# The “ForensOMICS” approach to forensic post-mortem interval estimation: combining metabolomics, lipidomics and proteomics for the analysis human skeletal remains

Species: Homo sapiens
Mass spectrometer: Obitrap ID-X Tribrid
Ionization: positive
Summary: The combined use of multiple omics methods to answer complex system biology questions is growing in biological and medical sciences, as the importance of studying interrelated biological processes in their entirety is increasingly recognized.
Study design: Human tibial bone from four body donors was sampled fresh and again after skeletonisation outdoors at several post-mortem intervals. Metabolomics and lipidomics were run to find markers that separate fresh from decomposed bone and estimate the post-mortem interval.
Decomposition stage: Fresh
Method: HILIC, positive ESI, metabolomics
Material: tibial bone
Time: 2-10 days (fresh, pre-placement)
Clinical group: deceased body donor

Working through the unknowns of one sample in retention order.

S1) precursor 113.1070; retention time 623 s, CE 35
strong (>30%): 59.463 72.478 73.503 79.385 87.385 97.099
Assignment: Tentative composition C6H13N2+. May be an in-source fragment. Some main peaks are unassigned, so the spectrum may be mixed.

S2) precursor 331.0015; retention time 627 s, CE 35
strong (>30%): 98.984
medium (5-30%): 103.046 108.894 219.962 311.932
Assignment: Likely inorganic or metal-containing ion. Confidence 0.65.

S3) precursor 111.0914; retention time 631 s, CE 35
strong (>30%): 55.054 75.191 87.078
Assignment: Composition C6H11N2+; not identified further. This scan alone may not settle the call. Some main peaks are unassigned, so the spectrum may be mixed.

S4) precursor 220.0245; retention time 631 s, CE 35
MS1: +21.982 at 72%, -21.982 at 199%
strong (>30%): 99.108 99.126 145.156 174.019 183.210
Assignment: Tentative composition C5H11NNaO5S+. This scan alone may not settle the call. Some main peaks are unassigned, so the spectrum may be mixed.

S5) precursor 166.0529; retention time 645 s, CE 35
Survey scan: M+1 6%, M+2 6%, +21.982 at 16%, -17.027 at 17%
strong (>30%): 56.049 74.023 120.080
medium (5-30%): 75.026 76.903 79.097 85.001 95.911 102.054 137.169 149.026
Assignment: Likely Methionine sulfoxide, C[S+]([O-])CCC(N)C(=O)O (C5H11NO3S, [M+H]+). Class: Carboxylic acids and derivatives. Confidence 0.84.
Peaks:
- m/z 56.049 C3H6N+
- m/z 74.023 C2H4NO2+ (loss of C3H8OS)
- m/z 102.054 C4H8NO2+ from *CCC(N)C(=O)O
- m/z 149.026 C5H9O3S+ (loss of NH3)
Chance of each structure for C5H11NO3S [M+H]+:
- 0.84 Methionine sulfoxide, C[S+]([O-])CCC(N)C(=O)O
- 0.16 not listed

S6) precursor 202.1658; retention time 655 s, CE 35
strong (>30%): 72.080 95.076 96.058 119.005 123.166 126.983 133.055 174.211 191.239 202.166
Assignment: Composition C8H20N5O+; not identified further. This scan alone may not settle the call. The spectrum may be mixed.

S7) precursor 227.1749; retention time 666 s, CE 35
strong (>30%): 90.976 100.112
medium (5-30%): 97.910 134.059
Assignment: Tentative composition C12H23N2O2+. Some main peaks are unassigned, so the spectrum may be mixed. The spectrum may be mixed.

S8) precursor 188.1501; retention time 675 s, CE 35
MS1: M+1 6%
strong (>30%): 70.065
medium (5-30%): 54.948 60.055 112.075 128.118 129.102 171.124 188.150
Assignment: Tentatively 2-amino-5-(diaminomethylideneamino)-N-methylpentanamide, CNC(=O)C(N)CCCN=C(N)N (C7H17N5O, [M+H]+). Class: Carboxylic acids and derivatives. Confidence 0.63.
Peaks:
- m/z 70.065 C4H8N+
- m/z 128.118 C6H14N3+ (loss of CH4N2O)
- m/z 129.102 C6H13N2O+ (loss of CH5N3)
- m/z 171.124 C7H15N4O+ (loss of NH3)
- m/z 188.150 precursor
Chance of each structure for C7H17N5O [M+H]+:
- 0.63 2-amino-5-(diaminomethylideneamino)-N-methylpentanamide, CNC(=O)C(N)CCCN=C(N)N
- 0.37 not listed

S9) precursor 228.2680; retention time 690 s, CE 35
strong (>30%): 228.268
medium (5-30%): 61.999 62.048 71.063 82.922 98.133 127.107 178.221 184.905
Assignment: Tentative composition C15H34N+. The spectrum may be mixed.

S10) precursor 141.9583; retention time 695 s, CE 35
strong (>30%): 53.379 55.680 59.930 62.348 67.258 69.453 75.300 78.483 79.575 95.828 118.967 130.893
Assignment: Likely inorganic or metal-containing ion. This scan alone may not settle the call. Confidence 0.78.

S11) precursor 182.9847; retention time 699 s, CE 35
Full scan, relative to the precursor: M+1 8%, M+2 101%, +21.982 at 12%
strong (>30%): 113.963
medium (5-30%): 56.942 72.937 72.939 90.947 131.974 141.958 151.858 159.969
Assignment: Likely inorganic or metal-containing ion. Confidence 0.80.

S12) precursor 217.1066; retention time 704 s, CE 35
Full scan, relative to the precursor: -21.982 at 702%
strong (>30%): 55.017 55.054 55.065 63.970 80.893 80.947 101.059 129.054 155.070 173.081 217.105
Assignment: Tentatively Lactone G (AA-DEG), O=C1CCCCC(=O)OCCOCCO1 (C10H16O5, [M+H]+). Confidence 0.66.
Peaks:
- m/z 55.017 C3H3O+
- m/z 55.054 C4H7+
- m/z 101.059 C5H9O2+
- m/z 129.054 C6H9O3+ (loss of C4H8O2)
- m/z 155.070 C8H11O3+ (loss of C2H6O2)
- m/z 173.081 C8H13O4+ (loss of C2H4O)
- m/z 217.105 precursor
Chance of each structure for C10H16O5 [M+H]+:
- 0.66 Lactone G (AA-DEG), O=C1CCCCC(=O)OCCOCCO1
- 0.34 not listed

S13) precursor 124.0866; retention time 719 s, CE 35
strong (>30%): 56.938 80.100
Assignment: Tentative composition C6H10N3+. This scan alone may not settle the call. The spectrum may be mixed.

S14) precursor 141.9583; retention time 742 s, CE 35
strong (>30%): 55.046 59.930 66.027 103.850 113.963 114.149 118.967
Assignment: Likely inorganic or metal-containing ion. This scan alone may not settle the call. Confidence 0.78. The spectrum may be mixed.

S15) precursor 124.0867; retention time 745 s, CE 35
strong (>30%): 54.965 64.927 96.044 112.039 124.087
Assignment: Tentative composition C6H10N3+. The spectrum may be mixed.

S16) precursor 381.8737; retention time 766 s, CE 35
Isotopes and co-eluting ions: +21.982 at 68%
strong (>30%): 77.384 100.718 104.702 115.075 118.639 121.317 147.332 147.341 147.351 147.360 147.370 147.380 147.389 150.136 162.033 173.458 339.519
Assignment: Likely inorganic or metal-containing ion. This scan alone may not settle the call. Confidence 0.78.

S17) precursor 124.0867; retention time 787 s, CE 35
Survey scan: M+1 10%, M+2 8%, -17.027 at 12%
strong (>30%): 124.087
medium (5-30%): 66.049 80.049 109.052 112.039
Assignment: Tentative composition C6H10N3+. This scan alone may not settle the call.

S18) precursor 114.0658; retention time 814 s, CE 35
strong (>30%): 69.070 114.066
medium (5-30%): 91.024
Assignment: Tentative composition C4H8N3O+. This scan alone may not settle the call. The spectrum may be mixed.

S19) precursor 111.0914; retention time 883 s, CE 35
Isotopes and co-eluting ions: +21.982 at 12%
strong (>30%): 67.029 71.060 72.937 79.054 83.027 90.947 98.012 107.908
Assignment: Tentative composition C6H11N2+. Some main peaks are unassigned, so the spectrum may be mixed.

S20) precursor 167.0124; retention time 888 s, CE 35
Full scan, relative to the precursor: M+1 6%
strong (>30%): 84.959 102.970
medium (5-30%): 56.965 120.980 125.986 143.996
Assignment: Likely inorganic or metal-containing ion. Confidence 0.80.
